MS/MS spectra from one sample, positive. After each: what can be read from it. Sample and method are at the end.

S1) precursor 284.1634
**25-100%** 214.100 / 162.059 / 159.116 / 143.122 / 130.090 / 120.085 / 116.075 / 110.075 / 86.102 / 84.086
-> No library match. No confident formula. RT = 172 s

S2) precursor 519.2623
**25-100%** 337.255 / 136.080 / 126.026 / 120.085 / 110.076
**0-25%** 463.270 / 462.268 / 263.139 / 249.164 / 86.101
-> Tentative composition C24H35N6O7+. The call may need more than this one scan. Much of the strong signal is not assigned to this ion. RT = 263 s

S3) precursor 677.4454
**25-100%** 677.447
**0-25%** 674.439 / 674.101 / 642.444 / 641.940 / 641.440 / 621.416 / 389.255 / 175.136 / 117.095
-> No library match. No confident formula. RT = 528 s

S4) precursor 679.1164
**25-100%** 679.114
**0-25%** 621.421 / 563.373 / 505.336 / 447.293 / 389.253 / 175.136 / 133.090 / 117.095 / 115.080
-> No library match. No confident formula. RT = 548 s

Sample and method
Sample origin: Mus musculus
MS platform: impact
Method: LC-MS C18 positive ESI, maXis Impact
Latitude and longitude as deposited: 32.84 N, 117.26 W
Extract: 50% methanol
Infection phase: post
Time: day 28 post-infection
Material: feces
Health: healthy
Treatment: uninfected control
